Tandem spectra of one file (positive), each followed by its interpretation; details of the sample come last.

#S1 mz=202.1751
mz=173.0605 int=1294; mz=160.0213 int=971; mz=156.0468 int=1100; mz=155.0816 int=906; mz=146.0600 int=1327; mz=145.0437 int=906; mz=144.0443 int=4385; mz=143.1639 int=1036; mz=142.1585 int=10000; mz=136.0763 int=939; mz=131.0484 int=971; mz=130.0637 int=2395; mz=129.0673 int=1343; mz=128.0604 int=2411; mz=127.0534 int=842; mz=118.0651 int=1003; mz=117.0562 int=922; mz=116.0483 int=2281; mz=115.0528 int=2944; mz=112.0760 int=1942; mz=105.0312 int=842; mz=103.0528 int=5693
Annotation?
Not annotated. Observed at 370 s.

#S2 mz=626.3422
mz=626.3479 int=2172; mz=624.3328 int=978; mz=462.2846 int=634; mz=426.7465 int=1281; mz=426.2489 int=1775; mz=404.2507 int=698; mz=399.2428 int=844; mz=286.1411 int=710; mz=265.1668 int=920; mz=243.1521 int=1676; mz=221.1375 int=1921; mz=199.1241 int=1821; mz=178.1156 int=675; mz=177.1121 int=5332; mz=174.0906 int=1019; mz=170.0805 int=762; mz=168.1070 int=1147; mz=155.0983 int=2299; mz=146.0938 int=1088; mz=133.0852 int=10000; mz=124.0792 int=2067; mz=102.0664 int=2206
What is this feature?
Tentative composition C30H53NNaO11+. This ion alone may not settle the call. Observed at 376 s.
Peak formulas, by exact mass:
  133.0852 = C6H13O3+
  170.0805 = C8H12NO3+
  174.0906 = C11H12NO+
  177.1121 = C8H17O4+
  221.1375 = C10H21O5+
  426.2489 = C22H36NO7+
  462.2846 = C24H41NNaO6+
  626.3479 = C30H53NNaO11+ (precursor)

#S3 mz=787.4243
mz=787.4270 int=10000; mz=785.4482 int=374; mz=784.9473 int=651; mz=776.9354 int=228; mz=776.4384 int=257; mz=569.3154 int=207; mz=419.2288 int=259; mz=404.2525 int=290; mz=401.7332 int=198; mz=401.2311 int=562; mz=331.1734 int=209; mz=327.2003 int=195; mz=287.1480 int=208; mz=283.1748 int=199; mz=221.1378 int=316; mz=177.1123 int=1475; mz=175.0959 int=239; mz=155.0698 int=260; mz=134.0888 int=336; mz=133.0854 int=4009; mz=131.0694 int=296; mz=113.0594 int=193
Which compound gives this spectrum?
Tentative composition C36H67O18+. Observed at 369 s.
Peak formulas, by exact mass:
  113.0594 = C6H9O2+
  131.0694 = C6H11O3+
  133.0854 = C6H13O3+
  155.0698 = C8H11O3+
  175.0959 = C8H15O4+
  177.1123 = C8H17O4+
  221.1378 = C10H21O5+
  283.1748 = C12H27O7+
  287.1480 = C14H23O6+
  327.2003 = C14H31O8+
  331.1734 = C16H27O7+
  419.2288 = C20H35O9+
  569.3154 = C26H49O13+
  787.4270 = C36H67O18+ (precursor)

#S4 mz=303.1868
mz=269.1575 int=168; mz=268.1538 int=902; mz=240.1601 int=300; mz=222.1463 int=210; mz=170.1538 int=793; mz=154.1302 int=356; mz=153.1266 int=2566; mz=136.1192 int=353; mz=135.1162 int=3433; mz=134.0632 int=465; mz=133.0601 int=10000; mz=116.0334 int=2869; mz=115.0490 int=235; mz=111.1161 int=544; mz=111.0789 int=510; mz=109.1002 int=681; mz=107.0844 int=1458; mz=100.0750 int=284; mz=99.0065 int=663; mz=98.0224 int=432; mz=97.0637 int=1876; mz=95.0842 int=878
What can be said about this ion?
C14H27N2O5+; most likely C14H26N2O5 as [M+H]+. No structure assigned. This scan alone may not settle the call. Observed at 388 s.
Peak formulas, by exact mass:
  95.0842 = C7H11+
  97.0637 = C6H9O+
  98.0224 = C4H4NO2+
  99.0065 = C4H3O3+
  107.0844 = C8H11+
  109.1002 = C8H13+
  111.0789 = C7H11O+
  111.1161 = C8H15+
  116.0334 = C4H6NO3+
  133.0601 = C4H9N2O3+
  135.1162 = C10H15+
  153.1266 = C10H17O+
  170.1538 = C10H20NO+
  268.1538 = C14H22NO4+ (H2O + NH3 lost)

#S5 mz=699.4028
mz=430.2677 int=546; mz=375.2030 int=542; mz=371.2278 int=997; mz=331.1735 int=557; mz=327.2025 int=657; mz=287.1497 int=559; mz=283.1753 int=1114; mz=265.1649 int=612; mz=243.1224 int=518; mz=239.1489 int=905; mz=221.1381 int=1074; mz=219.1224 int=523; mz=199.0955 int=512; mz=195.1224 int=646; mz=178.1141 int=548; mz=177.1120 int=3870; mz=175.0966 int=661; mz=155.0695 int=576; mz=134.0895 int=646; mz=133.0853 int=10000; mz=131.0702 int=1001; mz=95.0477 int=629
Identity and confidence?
Tentative formulas, best first: C42H53F2N4O3+ (score 0.33, explains 100%); C40H59O10+ (score 0.13, explains 92%). Observed at 362 s.

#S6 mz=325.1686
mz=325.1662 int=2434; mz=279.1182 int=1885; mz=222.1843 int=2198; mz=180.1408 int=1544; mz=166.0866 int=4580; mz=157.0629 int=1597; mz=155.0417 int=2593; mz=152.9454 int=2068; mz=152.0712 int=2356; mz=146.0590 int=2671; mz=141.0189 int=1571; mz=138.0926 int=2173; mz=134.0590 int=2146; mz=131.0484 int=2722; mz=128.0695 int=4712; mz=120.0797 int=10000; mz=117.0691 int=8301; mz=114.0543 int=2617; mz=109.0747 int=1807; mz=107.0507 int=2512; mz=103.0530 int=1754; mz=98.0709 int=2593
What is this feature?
C14H26N2NaO5+; most likely C14H26N2O5 as [M+Na]+. No structure assigned. This scan alone may not settle the call. Observed at 391 s.
Candidates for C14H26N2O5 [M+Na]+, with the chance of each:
  3-hydroxydecanoyl asparagine, CCCCCCCC(O)CC(=O)NC(CC(N)=O)C(=O)O (in silico) (0.11)
  something else (0.89)
Peak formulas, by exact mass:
  114.0543 = C5H8NO2+
  117.0691 = C9H9+
  120.0797 = C8H10N+
  128.0695 = C6H10NO2+
  131.0484 = C9H7O+
  134.0590 = C8H8NO+
  141.0189 = C6H5O4+
  146.0590 = C9H8NO+
  152.0712 = C8H10NO2+
  155.0417 = C4H8N2NaO3+
  166.0866 = C9H12NO2+
  279.1182 = C13H20NaO5+ (CH6N2 lost)

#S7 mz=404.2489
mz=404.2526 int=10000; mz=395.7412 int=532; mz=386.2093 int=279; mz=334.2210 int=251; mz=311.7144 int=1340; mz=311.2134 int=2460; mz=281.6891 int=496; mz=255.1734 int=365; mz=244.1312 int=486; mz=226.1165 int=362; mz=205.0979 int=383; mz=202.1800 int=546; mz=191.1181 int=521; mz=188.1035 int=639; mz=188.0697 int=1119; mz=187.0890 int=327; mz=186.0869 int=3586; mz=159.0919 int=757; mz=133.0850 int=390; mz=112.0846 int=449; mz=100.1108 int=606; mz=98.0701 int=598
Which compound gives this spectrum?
Low-mass fragments fit 100.1108 C6H14N+. Observed at 366 s.

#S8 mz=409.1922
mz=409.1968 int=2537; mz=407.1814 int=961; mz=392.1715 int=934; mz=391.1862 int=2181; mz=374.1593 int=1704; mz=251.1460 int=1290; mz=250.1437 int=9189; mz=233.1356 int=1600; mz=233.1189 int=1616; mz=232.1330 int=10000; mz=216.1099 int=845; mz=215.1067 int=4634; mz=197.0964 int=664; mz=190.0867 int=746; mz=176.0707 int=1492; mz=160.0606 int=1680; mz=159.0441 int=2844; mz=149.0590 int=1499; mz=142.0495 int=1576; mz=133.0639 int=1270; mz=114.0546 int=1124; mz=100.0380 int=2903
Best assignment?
C20H29N2O7+; most likely C20H28N2O7 as [M+H]+. No structure assigned. Observed at 358 s.
Candidates, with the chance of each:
  Bacillcoumacin B, CC(=O)NCC(O)C(O)C(=O)NC(CC(C)C)C1Cc2cccc(O)c2C(=O)O1 as [M+H]+ (0.06)
  Bacillcoumacin D, CC(C)CC(NC(=O)C(O)C1CCC(=O)O1)C1Cc2cccc(O)c2C(=O)O1 as [M+NH4]+ (0.04)
  something else (0.90)
Peak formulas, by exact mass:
  100.0380 = C4H6NO2+
  114.0546 = C5H8NO2+
  133.0639 = C9H9O+
  142.0495 = C6H8NO3+
  149.0590 = C9H9O2+
  159.0441 = C10H7O2+
  160.0606 = C6H10NO4+
  176.0707 = C10H10NO2+
  190.0867 = C11H12NO2+
  197.0964 = C14H13O+
  215.1067 = C14H15O2+
  232.1330 = C14H18NO2+
  250.1437 = C14H20NO3+
  374.1593 = C20H24NO6+ (H2O + NH3 lost)
  391.1862 = C20H27N2O6+ (H2O lost)
  392.1715 = C20H26NO7+ (NH3 lost)
  409.1968 = C20H29N2O7+ (precursor)

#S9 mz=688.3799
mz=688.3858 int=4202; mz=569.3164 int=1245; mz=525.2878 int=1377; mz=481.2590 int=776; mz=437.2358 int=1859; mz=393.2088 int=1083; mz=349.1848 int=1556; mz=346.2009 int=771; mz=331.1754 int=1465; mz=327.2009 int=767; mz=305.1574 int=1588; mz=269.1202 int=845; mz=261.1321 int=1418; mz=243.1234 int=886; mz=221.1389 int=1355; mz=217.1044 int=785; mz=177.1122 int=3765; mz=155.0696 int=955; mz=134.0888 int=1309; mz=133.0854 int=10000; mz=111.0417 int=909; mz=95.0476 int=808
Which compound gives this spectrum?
Tentative formulas, best first: C41H54NO8+ (score 0.13, explains 95%). Observed at 359 s.

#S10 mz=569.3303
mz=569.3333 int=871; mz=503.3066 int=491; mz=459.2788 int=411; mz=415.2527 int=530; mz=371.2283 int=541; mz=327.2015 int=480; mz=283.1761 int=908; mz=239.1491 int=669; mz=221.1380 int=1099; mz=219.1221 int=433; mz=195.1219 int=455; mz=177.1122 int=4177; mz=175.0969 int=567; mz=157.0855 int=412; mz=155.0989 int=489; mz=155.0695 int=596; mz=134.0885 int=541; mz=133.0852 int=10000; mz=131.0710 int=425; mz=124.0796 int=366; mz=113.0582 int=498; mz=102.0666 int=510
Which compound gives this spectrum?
Tentative composition C31H45N4O6+. This ion alone may not settle the call. Observed at 378 s.
Peak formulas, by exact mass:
  102.0666 = C3H8N3O+
  113.0582 = C6H9O2+
  131.0710 = C6H11O3+
  155.0695 = C8H11O3+
  157.0855 = C8H13O3+
  459.2788 = C26H39N2O5+
  503.3066 = C28H43N2O6+ (C3H2N2 lost)
  569.3333 = C31H45N4O6+ (precursor)

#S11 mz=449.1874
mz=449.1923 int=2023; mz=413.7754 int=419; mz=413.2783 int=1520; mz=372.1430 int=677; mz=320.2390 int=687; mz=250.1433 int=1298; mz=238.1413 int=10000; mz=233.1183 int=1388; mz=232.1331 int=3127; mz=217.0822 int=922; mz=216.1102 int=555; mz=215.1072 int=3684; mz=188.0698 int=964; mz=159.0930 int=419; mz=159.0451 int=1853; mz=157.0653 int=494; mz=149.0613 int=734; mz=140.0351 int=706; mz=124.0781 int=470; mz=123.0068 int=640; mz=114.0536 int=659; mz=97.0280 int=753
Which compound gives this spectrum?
Tentatively CC(=O)NC1CC(=O)OC1C(O)C(=O)NC(CC(C)C)C1Cc2cccc(O)c2C(=O)O1 or a related isomer (C22H28N2O8, [M+H]+). This scan alone may not settle the call. Observed at 393 s.
Candidates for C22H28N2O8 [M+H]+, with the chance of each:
  CC(=O)NC1CC(=O)OC1C(O)C(=O)NC(CC(C)C)C1Cc2cccc(O)c2C(=O)O1 (0.34)
  something else (0.66)
Peak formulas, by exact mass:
  97.0280 = C5H5O2+
  114.0536 = C5H8NO2+
  140.0351 = C6H6NO3+
  157.0653 = C11H9O+
  188.0698 = C11H10NO2+
  215.1072 = C14H15O2+
  232.1331 = C14H18NO2+
  238.1413 = C13H20NO3+
  250.1433 = C14H20NO3+
  372.1430 = C20H22NO6+ (C2H7NO2 lost)
  449.1923 = C22H29N2O8+ (precursor)

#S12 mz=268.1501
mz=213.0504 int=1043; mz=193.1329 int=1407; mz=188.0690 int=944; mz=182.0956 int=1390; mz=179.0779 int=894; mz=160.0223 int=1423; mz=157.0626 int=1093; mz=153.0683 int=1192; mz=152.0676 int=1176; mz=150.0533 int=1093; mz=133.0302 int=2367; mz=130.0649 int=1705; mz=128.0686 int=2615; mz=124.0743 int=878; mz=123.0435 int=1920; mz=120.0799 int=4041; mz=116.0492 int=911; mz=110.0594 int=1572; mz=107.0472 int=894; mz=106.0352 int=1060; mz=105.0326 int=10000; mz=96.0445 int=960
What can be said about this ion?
Tentative formulas, best first: C14H22NO4+ (score 0.08, explains 73%). Observed at 392 s.

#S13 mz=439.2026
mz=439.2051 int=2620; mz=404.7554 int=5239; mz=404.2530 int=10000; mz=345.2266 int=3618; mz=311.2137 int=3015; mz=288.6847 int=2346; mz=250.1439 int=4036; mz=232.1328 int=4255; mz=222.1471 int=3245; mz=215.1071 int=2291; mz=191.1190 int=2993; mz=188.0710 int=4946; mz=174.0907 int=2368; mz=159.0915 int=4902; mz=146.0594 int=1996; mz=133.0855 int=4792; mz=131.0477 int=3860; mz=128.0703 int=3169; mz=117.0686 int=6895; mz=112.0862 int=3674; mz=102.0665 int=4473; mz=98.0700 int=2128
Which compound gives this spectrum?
C21H31N2O8+; most likely C21H30N2O8 as [M+H]+. No structure assigned. This scan alone may not settle the call. Observed at 375 s.
Candidates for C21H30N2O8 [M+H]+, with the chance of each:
  COc1cccc2c1C(=O)OC(C(CC(C)C)NC(=O)C(O)C(O)C(N)CC(=O)O)C2 (0.18)
  something else (0.82)
Peak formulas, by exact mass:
  117.0686 = C9H9+
  128.0703 = C6H10NO2+
  131.0477 = C9H7O+
  133.0855 = C6H13O3+
  146.0594 = C9H8NO+
  159.0915 = C10H11N2+
  174.0907 = C11H12NO+
  188.0710 = C11H10NO2+
  191.1190 = C11H15N2O+
  215.1071 = C14H15O2+
  222.1471 = C13H20NO2+
  232.1328 = C14H18NO2+
  250.1439 = C14H20NO3+
  439.2051 = C21H31N2O8+ (precursor)

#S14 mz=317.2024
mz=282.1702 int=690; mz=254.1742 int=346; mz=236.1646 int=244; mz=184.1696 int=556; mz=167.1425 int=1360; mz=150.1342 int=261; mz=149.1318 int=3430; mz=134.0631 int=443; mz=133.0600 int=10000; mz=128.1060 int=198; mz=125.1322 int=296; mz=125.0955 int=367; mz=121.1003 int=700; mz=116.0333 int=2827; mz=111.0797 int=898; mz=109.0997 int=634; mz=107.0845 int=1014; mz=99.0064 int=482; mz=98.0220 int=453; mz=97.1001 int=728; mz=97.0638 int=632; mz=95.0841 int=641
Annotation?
C15H29N2O5+; most likely C15H28N2O5 as [M+H]+. No structure assigned. This ion alone may not settle the call. Observed at 423 s.
Peak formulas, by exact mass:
  95.0841 = C7H11+
  97.0638 = C6H9O+
  97.1001 = C7H13+
  98.0220 = C4H4NO2+
  99.0064 = C4H3O3+
  107.0845 = C8H11+
  109.0997 = C8H13+
  111.0797 = C7H11O+
  116.0333 = C4H6NO3+
  121.1003 = C9H13+
  133.0600 = C4H9N2O3+
  149.1318 = C11H17+
  167.1425 = C11H19O+
  184.1696 = C11H22NO+
  282.1702 = C15H24NO4+ (H2O + NH3 lost)

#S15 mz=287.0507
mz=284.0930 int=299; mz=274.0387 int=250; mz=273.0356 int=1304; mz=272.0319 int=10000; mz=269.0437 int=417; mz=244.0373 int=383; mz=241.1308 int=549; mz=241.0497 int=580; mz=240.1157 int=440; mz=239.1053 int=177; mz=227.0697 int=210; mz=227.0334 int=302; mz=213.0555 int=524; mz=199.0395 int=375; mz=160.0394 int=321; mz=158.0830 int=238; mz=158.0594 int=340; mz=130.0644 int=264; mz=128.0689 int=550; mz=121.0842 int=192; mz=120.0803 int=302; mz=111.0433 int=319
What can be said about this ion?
Tentative composition C15H11O6+. Observed at 414 s.
Peak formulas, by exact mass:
  213.0555 = C13H9O3+ (C2H2O3 lost)
  241.0497 = C14H9O4+ (CH2O2 lost)
  269.0437 = C15H9O5+ (H2O lost)

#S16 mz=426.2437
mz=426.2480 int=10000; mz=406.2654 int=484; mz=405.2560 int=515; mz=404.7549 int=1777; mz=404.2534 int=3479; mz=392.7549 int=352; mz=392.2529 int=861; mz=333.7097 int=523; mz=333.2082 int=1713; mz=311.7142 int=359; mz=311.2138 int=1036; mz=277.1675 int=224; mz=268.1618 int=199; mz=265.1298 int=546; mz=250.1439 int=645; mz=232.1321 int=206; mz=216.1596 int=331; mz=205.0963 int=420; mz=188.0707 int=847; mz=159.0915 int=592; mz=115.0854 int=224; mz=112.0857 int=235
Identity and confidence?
Losses from the precursor: H2S to 392.2529. Low-mass fragments fit 115.0854 C5H11N2O+. Observed at 377 s.

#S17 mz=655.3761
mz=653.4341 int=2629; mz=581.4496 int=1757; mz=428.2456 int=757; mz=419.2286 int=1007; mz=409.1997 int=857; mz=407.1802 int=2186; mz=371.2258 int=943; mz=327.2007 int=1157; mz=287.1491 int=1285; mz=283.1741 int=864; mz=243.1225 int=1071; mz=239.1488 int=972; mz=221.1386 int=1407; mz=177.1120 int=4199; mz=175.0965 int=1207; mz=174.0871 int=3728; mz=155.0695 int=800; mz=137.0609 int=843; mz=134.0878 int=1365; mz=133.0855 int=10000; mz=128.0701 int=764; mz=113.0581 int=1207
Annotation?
Tentative formulas, best first: C38H55O9+ (score 0.11, explains 81%). Observed at 358 s.

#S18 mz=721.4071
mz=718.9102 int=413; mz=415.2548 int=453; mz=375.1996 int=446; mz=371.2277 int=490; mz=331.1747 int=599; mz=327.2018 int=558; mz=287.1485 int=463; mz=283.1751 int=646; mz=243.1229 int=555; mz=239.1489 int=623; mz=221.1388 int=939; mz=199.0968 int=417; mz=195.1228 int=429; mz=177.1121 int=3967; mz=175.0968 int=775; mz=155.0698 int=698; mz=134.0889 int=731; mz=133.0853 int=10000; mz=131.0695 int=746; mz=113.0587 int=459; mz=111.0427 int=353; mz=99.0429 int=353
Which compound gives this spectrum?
Tentative formulas, best first: C32H66O15P+ (score 0.33, explains 92%); C39H61O12+ (score 0.10, explains 92%). Observed at 362 s.

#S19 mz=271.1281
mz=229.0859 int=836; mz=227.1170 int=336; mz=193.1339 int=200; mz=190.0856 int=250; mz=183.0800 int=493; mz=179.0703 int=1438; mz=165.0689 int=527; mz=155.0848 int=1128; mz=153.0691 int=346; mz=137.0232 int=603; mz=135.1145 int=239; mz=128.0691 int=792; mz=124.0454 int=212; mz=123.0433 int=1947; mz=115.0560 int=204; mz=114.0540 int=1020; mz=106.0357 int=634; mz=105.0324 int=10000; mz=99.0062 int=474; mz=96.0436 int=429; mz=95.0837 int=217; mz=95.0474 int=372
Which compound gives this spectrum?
Tentative composition C15H20NaO3+. Observed at 385 s.
Peak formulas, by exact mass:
  105.0324 = C7H5O+
  123.0433 = C7H7O2+
  137.0232 = C7H5O3+
  155.0848 = C12H11+
  165.0689 = C13H9+
  179.0703 = C10H11O3+ (C5H9Na lost)
  183.0800 = C13H11O+ (C2H9NaO2 lost)

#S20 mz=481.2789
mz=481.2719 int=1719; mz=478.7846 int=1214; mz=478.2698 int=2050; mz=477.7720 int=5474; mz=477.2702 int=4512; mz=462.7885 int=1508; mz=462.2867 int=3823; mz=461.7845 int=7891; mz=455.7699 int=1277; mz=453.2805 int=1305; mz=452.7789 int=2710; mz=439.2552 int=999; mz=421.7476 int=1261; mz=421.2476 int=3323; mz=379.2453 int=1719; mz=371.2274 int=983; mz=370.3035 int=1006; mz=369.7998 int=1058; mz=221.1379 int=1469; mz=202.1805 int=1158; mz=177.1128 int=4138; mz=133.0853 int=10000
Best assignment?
Losses from the precursor: CO to 453.2805. Observed at 365 s.

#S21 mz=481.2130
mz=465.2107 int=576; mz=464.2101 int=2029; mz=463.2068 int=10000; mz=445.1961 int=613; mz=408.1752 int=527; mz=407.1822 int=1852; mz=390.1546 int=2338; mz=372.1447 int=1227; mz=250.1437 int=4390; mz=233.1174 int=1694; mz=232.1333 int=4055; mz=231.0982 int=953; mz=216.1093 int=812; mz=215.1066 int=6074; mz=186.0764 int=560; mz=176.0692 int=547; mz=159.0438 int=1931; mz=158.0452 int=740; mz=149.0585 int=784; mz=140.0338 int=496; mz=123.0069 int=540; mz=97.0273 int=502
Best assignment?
Losses from the precursor: H2O to 463.2068, C3H9NO2 to 390.1546. Observed at 415 s.

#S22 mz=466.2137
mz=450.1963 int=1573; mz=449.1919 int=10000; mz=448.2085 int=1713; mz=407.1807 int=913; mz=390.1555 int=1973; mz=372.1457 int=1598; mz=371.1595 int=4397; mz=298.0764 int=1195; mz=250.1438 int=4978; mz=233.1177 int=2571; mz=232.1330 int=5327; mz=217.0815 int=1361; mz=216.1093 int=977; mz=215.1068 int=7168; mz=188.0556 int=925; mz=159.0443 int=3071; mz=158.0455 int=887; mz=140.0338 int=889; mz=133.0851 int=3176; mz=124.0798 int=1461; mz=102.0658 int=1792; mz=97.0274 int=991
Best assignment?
Tentatively CC(=O)NC1CC(=O)OC1C(O)C(=O)NC(CC(C)C)C1Cc2cccc(O)c2C(=O)O1 or a related isomer (C22H28N2O8, [M+NH4]+). Observed at 383 s.
Candidates, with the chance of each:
  CC(=O)NC1CC(=O)OC1C(O)C(=O)NC(CC(C)C)C1Cc2cccc(O)c2C(=O)O1 as [M+NH4]+ (0.38)
  CC(=O)NC(CC(N)=O)C(O)C(O)C(=O)NC(CC(C)C)C1Cc2cccc(O)c2C(=O)O1 as [M+H]+ (0.14)
  something else (0.48)
Peak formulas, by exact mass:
  97.0274 = C5H5O2+
  102.0658 = C3H8N3O+
  133.0851 = C6H13O3+
  140.0338 = C6H6NO3+
  158.0455 = C6H8NO4+
  159.0443 = C10H7O2+
  188.0556 = C7H10NO5+
  215.1068 = C14H15O2+
  217.0815 = C8H13N2O5+
  232.1330 = C14H18NO2+
  233.1177 = C14H17O3+
  250.1438 = C14H20NO3+
  371.1595 = C20H23N2O5+ (C2H9NO3 lost)
  372.1457 = C20H22NO6+ (C2H10N2O2 lost)
  390.1555 = C20H24NO7+ (C2H8N2O lost)
  407.1807 = C20H27N2O7+ (C2H5NO lost)
  448.2085 = C22H30N3O7+ (H2O lost)
  449.1919 = C22H29N2O8+ (NH3 lost)

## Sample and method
Sample origin: Photorhabdus or Xenorhabdus
Mass spectrometer: impact
Preparation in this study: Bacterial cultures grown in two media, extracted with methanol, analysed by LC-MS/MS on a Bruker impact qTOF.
Extract: methanol
Method: Bruker impact qTOF LC-MS/MS
Material: bacterial culture extract
Project: PhotoXeno Thai screen
Keywords: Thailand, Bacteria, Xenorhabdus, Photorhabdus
